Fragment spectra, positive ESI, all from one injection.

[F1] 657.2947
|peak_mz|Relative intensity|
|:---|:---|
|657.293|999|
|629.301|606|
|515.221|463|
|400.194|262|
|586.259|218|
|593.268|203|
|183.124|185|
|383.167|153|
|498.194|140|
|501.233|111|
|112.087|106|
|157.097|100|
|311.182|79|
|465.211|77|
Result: Neutral losses: CO to 629.301. Small ions: 157.097 C7H13N2O2+, 112.087 C5H10N3+. RT = 1.6 min

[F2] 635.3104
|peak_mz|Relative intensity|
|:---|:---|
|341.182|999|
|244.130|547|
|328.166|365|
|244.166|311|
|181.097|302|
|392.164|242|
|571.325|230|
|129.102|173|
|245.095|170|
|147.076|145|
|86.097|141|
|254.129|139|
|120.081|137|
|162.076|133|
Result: Small ions: 162.076 C6H12NO4+, 147.076 C5H11N2O3+, 129.102 C6H13N2O+, 120.081 C8H10N+, 86.097 C5H12N+. RT = 1.6 min

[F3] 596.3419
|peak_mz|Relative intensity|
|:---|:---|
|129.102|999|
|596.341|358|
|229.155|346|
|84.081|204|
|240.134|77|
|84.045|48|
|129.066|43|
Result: Small ions: 129.102 C6H13N2O+, 84.081 C5H10N+. Often a marker: 84.081 (lysine or pipecolate immonium); isomers are possible. RT = 1.6 min

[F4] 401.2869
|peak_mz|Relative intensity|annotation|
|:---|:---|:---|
|401.287|999|C18H37N6O4+ (precursor)|
|225.171|232|C11H21N4O+|
|288.203|184|C12H26N5O3+|
|384.261|114|C18H34N5O4+ (NH3 lost)|
|157.109|114|C6H13N4O+|
|112.087|112|C5H10N3+|
|183.149|104|C10H19N2O+|
|271.176|97|C12H23N4O3+|
|86.096|92|C5H12N+|
|155.082|65|C7H11N2O2+|
|127.087|65|C6H11N2O+|
|242.198|61|C11H24N5O+|
|140.082|59|C6H10N3O+|
|175.119|54|C6H15N4O2+|
Result: [M+H]+ of C18H36N6O4; probably isoleucylleucylarginine, CCC(C)C(N)C(=O)NC(CC(C)C)C(=O)NC(CCCN=C(N)N)C(=O)O or a near isomer. RT = 1.6 min

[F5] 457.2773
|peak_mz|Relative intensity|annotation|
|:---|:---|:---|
|244.129|999|C10H18N3O4+|
|245.113|740|C10H17N2O5+|
|245.133|734||
|147.076|594|C5H11N2O3+|
|215.139|449|C10H19N2O3+|
|86.097|384|C5H12N+|
|129.102|364|C6H13N2O+|
|216.143|356||
|84.081|271|C5H10N+|
|217.145|259|C12H17N4+|
|148.080|178||
|227.103|157|C10H15N2O4+|
|169.134|154|C9H17N2O+|
|183.149|147|C10H19N2O+|
Result: Tentative composition C20H37N6O6+. Another ion of the same compound would help confirm this. RT = 1.6 min

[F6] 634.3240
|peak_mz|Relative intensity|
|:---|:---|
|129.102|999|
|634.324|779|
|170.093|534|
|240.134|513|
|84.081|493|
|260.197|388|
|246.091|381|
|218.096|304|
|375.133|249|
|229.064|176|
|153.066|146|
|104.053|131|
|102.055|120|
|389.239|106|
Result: Formula candidates: C34H44N5O7+ (96% of fragment height). Small ions: 170.093 C7H12N3O2+, 153.066 C7H9N2O2+, 129.102 C6H13N2O+, 102.055 C4H8NO2+, 84.081 C5H10N+. Often a marker: 84.081 (lysine or pipecolate immonium); isomers are possible. RT = 1.7 min

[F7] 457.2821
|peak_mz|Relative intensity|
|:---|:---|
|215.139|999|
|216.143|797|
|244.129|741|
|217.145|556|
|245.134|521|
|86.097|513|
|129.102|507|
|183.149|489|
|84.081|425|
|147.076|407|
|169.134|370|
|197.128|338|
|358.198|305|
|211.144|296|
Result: Small ions: 169.134 C9H17N2O+, 147.076 C5H11N2O3+, 129.102 C6H13N2O+, 86.097 C5H12N+, 84.081 C5H10N+. Often a marker: 86.097 (leucine or isoleucine immonium), 84.081 (lysine or pipecolate immonium); isomers are possible. RT = 1.7 min

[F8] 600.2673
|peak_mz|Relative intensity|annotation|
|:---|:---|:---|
|536.269|999|C23H39N5NaO8+ (CH4OS lost)|
|600.265|784|C24H43N5NaO9S+ (precursor)|
|379.159|275||
|423.185|258||
|492.243|233|C21H35N5NaO7+|
|308.157|86||
|129.102|57|C6H13N2O+|
|335.131|52||
|282.105|46||
Result: C24H43N5NaO9S+; most likely C24H43N5O9S as [M+Na]+. No structure assigned. Another ion of the same compound would help confirm this. RT = 1.7 min

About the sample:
Species: Bacillus subtilis
Acquired on: Q-Exactive
Genotype: wild type
Study: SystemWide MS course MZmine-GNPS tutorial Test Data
